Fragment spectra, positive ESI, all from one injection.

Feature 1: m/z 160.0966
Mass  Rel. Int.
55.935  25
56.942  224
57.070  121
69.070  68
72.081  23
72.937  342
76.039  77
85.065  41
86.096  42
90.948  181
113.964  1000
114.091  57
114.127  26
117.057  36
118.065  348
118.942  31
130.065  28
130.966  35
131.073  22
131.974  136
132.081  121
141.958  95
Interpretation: Best ion formula, uncertain: C7H14NO3+. Much of the strong signal is not assigned to this ion. Retention 2.0 min.

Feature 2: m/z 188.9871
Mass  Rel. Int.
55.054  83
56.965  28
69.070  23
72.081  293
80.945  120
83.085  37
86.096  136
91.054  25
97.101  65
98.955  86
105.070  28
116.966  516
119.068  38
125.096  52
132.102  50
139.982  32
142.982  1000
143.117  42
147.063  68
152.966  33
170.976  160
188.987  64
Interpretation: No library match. Formula: undetermined. Neutral losses: H2O to 170.976, CH2O2 to 142.982. Retention 1.9 min.

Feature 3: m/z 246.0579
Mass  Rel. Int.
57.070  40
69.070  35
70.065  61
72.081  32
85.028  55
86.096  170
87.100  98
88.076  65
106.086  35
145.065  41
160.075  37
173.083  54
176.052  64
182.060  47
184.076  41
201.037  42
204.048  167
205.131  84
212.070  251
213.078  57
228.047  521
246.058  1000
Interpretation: C13H12NO2S+; most likely C13H11NO2S as [M+H]+. No structure assigned. Retention 2.7 min.
Fragment ions: 85.028 = C4H5O2+; 145.065 = C10H9O+; 160.075 = C10H10NO+ (loss of C3H2OS); 173.083 = C11H11NO+•; 176.052 = C10H10NS+ (loss of C3H2O2); 182.060 = C12H8NO+ (loss of CH4OS); 184.076 = C12H10NO+ (loss of CH2OS); 201.037 = C12H9OS+ (loss of CH3NO); 204.048 = C11H10NOS+ (loss of C2H2O); 212.070 = C13H10NO2+ (loss of H2S); 213.078 = C13H11NO2+•; 228.047 = C13H10NOS+ (loss of H2O); 246.058 = precursor

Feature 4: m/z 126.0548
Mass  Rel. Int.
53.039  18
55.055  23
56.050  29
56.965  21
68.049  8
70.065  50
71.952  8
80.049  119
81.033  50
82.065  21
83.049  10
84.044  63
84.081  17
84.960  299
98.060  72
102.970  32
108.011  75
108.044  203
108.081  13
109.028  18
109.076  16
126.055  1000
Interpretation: C6H8NO2+; most likely C6H7NO2 as [M+H]+. No structure assigned. Class: Phenols. Retention 0.7 min.
Fragment ions: 53.039 = C4H5+ (loss of C2H3NO2); 55.055 = C4H7+ (loss of C2HNO2); 56.050 = C3H6N+ (loss of C3H2O2); 70.065 = C4H8N+ (loss of C2O2); 80.049 = C5H6N+ (loss of CH2O2); 81.033 = C5H5O+ (loss of CH3NO); 82.065 = C5H8N+ (loss of CO2); 84.044 = C4H6NO+ (loss of C2H2O); 98.060 = C5H8NO+ (loss of CO); 108.044 = C6H6NO+ (loss of H2O); 109.028 = C6H5O2+ (loss of NH3); 126.055 = precursor
Ranked candidates for C6H7NO2 [M+H]+: 4-aminobenzene-1,3-diol, Nc1ccc(O)cc1O 0.07; 4-Aminocatechol, Nc1ccc(O)c(O)c1 0.07; 3-aminobenzene-1,2-diol, Nc1cccc(O)c1O 0.07; 2-aminobenzene-1,3-diol, Nc1c(O)cccc1O 0.05; aminohydroquinone, Nc1cc(O)ccc1O 0.04; something else 0.70

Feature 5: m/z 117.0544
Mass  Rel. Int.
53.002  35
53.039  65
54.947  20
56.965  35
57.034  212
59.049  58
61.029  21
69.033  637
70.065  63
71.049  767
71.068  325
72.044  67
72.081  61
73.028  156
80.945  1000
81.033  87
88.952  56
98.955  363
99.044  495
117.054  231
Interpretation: Composition C5H9O3+; not identified further. Retention 1.7 min.
Fragment ions: 53.039 = C4H5+ (loss of CH2O2 + H2O); 57.034 = C3H5O+ (loss of C2H4O2); 59.049 = C3H7O+ (loss of C2H2O2); 69.033 = C4H5O+ (loss of CH4O2); 71.049 = C4H7O+ (loss of CH2O2); 73.028 = C3H5O2+ (loss of C2H4O); 81.033 = C5H5O+ (loss of 2 H2O); 99.044 = C5H7O2+ (loss of H2O); 117.054 = precursor

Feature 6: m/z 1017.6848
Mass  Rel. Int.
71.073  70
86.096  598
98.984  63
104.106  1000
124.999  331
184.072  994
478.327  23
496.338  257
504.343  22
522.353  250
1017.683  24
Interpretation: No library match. Formula: undetermined. Fragments with one fitting formula: 104.106 C5H14NO+, 86.096 C5H12N+. Commonly read as 104.106 (choline), though other structures fit. Retention 3.0 min.

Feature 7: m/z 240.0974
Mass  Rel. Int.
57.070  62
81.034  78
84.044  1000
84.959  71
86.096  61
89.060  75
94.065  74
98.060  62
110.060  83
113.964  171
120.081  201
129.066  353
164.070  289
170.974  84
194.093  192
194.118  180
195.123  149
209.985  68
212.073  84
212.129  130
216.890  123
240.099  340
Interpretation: Best ion formula, uncertain: C10H14N3O4+. Retention 6.2 min.
Fragment ions: 57.070 = C4H9+; 81.034 = C5H5O+; 84.044 = C4H6NO+; 89.060 = C4H9O2+; 94.065 = C6H8N+; 98.060 = C5H8NO+; 110.060 = C6H8NO+; 120.081 = C8H10N+; 129.066 = C5H9N2O2+; 164.070 = C9H10NO2+ (loss of CH4N2O2); 194.093 = C9H12N3O2+ (loss of CH2O2); 240.099 = precursor
Ranked candidates for C10H13N3O4 [M+H]+: N-(2,6-dioxopiperidin-3-yl)-5-oxopyrrolidine-2-carboxamide, O=C1CCC(NC(=O)C2CCC(=O)N2)C(=O)N1 0.26; something else 0.74

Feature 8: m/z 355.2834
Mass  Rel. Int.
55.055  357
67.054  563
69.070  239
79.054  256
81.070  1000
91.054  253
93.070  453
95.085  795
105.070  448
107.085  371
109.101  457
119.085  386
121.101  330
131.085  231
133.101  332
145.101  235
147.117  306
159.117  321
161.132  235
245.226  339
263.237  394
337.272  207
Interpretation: C21H39O4+; most likely C21H38O4 as [M+H]+. No structure assigned. Retention 3.8 min.
Fragment ions: 55.055 = C4H7+; 67.054 = C5H7+; 69.070 = C5H9+; 79.054 = C6H7+; 81.070 = C6H9+; 91.054 = C7H7+; 93.070 = C7H9+; 95.085 = C7H11+; 105.070 = C8H9+; 107.085 = C8H11+; 109.101 = C8H13+; 119.085 = C9H11+; 121.101 = C9H13+; 131.085 = C10H11+; 133.101 = C10H13+; 145.101 = C11H13+; 147.117 = C11H15+; 159.117 = C12H15+; 161.132 = C12H17+; 245.226 = C18H29+; 263.237 = C18H31O+ (loss of C3H8O3); 337.272 = C21H37O3+ (loss of H2O)

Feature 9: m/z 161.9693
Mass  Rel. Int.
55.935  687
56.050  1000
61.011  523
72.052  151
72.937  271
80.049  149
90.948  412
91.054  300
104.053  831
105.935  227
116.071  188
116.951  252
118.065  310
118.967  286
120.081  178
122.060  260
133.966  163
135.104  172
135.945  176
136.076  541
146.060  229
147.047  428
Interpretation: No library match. Formula: undetermined. Retention 2.2 min.

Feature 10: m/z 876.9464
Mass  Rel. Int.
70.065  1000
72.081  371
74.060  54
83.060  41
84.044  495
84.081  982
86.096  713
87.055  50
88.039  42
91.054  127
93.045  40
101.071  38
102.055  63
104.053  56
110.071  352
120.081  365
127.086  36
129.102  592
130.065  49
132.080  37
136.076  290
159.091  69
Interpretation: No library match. Formula: undetermined. Fragments with one fitting formula: 159.091 C10H11N2+, 136.076 C8H10NO+, 129.102 C6H13N2O+, 120.081 C8H10N+, 110.071 C5H8N3+, 102.055 C4H8NO2+, 91.054 C7H7+, 87.055 C3H7N2O+, 86.096 C5H12N+, 84.081 C5H10N+, 84.044 C4H6NO+, 74.060 C3H8NO+, 72.081 C4H10N+, 70.065 C4H8N+. Commonly read as 136.076 (tyrosine immonium), 120.081 (phenylalanine immonium), 110.071 (histidine immonium), though other structures fit. Retention 5.9 min.

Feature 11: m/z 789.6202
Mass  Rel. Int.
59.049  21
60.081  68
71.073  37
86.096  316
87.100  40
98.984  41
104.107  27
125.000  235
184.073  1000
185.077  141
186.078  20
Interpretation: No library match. Formula: undetermined. Fragments with one fitting formula: 86.096 C5H12N+, 60.081 C3H10N+. Retention 3.9 min.

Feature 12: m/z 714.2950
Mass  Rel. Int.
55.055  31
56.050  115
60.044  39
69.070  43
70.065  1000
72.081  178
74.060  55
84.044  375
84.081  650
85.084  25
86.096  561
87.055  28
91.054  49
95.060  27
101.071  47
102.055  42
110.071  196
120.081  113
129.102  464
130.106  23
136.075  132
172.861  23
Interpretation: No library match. Formula: undetermined. Fragments with one fitting formula: 136.075 C8H10NO+, 129.102 C6H13N2O+, 120.081 C8H10N+, 110.071 C5H8N3+, 86.096 C5H12N+, 84.081 C5H10N+, 84.044 C4H6NO+, 74.060 C3H8NO+, 72.081 C4H10N+, 70.065 C4H8N+, 56.050 C3H6N+. Commonly read as 110.071 (histidine immonium), 86.096 (leucine or isoleucine immonium), 84.081 (lysine or pipecolate immonium), though other structures fit. Retention 5.9 min.

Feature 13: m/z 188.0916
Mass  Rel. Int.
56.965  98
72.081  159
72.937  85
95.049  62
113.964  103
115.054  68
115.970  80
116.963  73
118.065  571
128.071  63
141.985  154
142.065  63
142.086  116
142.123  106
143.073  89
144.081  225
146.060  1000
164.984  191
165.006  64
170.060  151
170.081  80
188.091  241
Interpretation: Best ion formula, uncertain: C8H14NO4+. Much of the strong signal is not assigned to this ion. Retention 2.2 min.

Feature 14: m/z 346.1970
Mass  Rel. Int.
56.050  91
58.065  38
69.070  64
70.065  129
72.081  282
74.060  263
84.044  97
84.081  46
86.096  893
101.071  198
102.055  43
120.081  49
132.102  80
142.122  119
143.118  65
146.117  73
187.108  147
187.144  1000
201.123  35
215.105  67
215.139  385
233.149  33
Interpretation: Best ion formula, uncertain: C15H28N3O6+. Retention 2.4 min.
Fragment ions: 56.050 = C3H6N+; 69.070 = C5H9+; 70.065 = C4H8N+; 72.081 = C4H10N+; 74.060 = C3H8NO+; 84.044 = C4H6NO+; 84.081 = C5H10N+; 86.096 = C5H12N+; 101.071 = C4H9N2O+; 102.055 = C4H8NO2+; 120.081 = C8H10N+; 132.102 = C6H14NO2+; 142.122 = C8H16NO+; 143.118 = C7H15N2O+; 146.117 = C7H16NO2+; 187.108 = C8H15N2O3+; 187.144 = C9H19N2O2+; 215.139 = C10H19N2O3+
Ranked candidates for C15H27N3O6 [M+H]+: CCC(C)C(NC(=O)C(NC(=O)C(C)NC(C)=O)C(C)O)C(=O)O (in silico) 0.12; something else 0.88

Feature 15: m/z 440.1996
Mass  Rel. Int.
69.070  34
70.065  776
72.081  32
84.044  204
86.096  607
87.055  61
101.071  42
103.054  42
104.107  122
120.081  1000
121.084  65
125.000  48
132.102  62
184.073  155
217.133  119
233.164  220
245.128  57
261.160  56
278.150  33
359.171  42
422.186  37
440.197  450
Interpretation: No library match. Formula: undetermined. Fragments with one fitting formula: 132.102 C6H14NO2+, 120.081 C8H10N+, 104.107 C5H14NO+, 87.055 C3H7N2O+, 86.096 C5H12N+, 84.044 C4H6NO+, 70.065 C4H8N+. Commonly read as 120.081 (phenylalanine immonium), 84.044 (glutamate or glutamine fragment), 70.065 (proline immonium), though other structures fit. Retention 2.5 min.

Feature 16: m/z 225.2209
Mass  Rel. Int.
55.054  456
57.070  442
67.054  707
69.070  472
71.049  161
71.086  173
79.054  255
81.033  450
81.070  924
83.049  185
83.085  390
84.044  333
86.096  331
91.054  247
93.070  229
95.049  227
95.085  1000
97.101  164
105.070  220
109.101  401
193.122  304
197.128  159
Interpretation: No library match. Formula: undetermined. Fragments with one fitting formula: 109.101 C8H13+, 97.101 C7H13+, 95.085 C7H11+, 83.085 C6H11+, 83.049 C5H7O+, 81.070 C6H9+, 71.086 C5H11+, 71.049 C4H7O+, 69.070 C5H9+, 67.054 C5H7+, 57.070 C4H9+, 55.054 C4H7+. Retention 0.2 min.

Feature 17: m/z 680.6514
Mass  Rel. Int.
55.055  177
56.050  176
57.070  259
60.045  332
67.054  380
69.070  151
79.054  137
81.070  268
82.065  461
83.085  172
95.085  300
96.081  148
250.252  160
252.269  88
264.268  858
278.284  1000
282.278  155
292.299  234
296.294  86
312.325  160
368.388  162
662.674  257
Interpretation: C43H86NO4+; most likely C43H85NO4 as [M+H]+. No structure assigned. Class: Sphingolipids. Retention 5.1 min.
Fragment ions: 55.055 = C4H7+; 56.050 = C3H6N+; 57.070 = C4H9+; 60.045 = C2H6NO+; 67.054 = C5H7+; 69.070 = C5H9+; 79.054 = C6H7+; 81.070 = C6H9+; 82.065 = C5H8N+; 83.085 = C6H11+; 95.085 = C7H11+; 96.081 = C6H10N+; 250.252 = C17H32N+; 252.269 = C17H34N+; 264.268 = C18H34N+; 278.284 = C19H36N+; 282.278 = C18H36NO+; 292.299 = C20H38N+; 296.294 = C19H38NO+; 312.325 = C20H42NO+; 368.388 = C24H50NO+

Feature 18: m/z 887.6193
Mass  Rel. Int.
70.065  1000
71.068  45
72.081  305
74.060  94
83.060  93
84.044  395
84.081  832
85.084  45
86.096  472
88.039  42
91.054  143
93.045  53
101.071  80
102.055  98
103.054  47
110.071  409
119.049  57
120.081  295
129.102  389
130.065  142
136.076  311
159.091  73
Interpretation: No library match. Formula: undetermined. Fragments with one fitting formula: 159.091 C10H11N2+, 136.076 C8H10NO+, 130.065 C9H8N+, 129.102 C6H13N2O+, 120.081 C8H10N+, 110.071 C5H8N3+, 102.055 C4H8NO2+, 101.071 C4H9N2O+, 93.045 C5H5N2+, 91.054 C7H7+, 86.096 C5H12N+, 84.081 C5H10N+, 84.044 C4H6NO+, 83.060 C4H7N2+, 74.060 C3H8NO+, 72.081 C4H10N+, 70.065 C4H8N+. Commonly read as 136.076 (tyrosine immonium), 120.081 (phenylalanine immonium), 110.071 (histidine immonium), though other structures fit. Retention 2.6 min.

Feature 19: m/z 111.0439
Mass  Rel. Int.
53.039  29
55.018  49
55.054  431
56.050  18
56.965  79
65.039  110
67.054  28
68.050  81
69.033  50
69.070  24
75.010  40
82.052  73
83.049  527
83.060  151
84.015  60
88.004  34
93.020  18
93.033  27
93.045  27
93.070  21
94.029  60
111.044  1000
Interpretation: C6H7O2+; most likely C6H6O2 as [M+H]+. No structure assigned. Retention 1.5 min.
Fragment ions: 53.039 = C4H5+ (loss of C2H2O2); 55.018 = C3H3O+ (loss of C3H4O); 55.054 = C4H7+ (loss of C2O2); 65.039 = C5H5+ (loss of CH2O2); 67.054 = C5H7+ (loss of CO2); 69.033 = C4H5O+ (loss of C2H2O); 83.049 = C5H7O+ (loss of CO); 93.033 = C6H5O+ (loss of H2O); 111.044 = precursor
Ranked candidates: Hydroquinone, Oc1ccc(O)cc1 as [M+H]+ 0.20; 6-hydroxyhex-4-ynoic acid, O=C(O)CCC#CCO as [M+H-H2O]+ 0.04; something else 0.76

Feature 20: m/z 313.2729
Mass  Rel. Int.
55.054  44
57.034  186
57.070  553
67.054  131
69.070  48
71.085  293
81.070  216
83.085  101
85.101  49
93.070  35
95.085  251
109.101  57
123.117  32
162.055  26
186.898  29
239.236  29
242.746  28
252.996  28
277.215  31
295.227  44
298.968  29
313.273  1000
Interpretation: Likely the lipid MG 16:0 (C19H38O4, [M+H-H2O]+). Retention 5.2 min.
Fragment ions: 55.054 = C4H7+; 57.034 = C3H5O+; 57.070 = C4H9+; 67.054 = C5H7+; 69.070 = C5H9+; 71.085 = C5H11+; 81.070 = C6H9+; 83.085 = C6H11+; 85.101 = C6H13+; 93.070 = C7H9+; 95.085 = C7H11+; 109.101 = C8H13+; 123.117 = C9H15+; 239.236 = C16H31O+ (loss of C3H6O2); 313.273 = precursor

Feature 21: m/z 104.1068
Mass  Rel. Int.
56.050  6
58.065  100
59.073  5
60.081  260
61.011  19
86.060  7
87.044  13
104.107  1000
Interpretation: Tentatively Choline, C[N+](C)(C)CCO (C5H14NO, [M]+). Class: Organonitrogen compounds. Retention 0.6 min.
Fragment ions: 58.065 = C3H8N+ (loss of C2H6O); 60.081 = C3H10N+ (loss of C2H4O); 104.107 = precursor
Ranked candidates for C5H14NO [M]+: Choline, C[N+](C)(C)CCO 0.69; something else 0.31

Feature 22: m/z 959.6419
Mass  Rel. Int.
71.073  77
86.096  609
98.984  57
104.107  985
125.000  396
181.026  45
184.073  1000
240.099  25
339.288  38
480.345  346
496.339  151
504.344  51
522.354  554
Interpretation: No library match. Formula: undetermined. Fragments with one fitting formula: 104.107 C5H14NO+, 86.096 C5H12N+. Commonly read as 104.107 (choline), though other structures fit. Retention 3.0 min.

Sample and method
Source: Mus musculus
Acquired on: Q Exactive
Sample: health: Chagas disease (infected); material: stomach tissue; time: 89 days; method: C8 reverse phase, positive ESI, Q Exactive Plus, ddMS2; stomach position: right
Data set: Mice GIMap Stomach Positive
Repository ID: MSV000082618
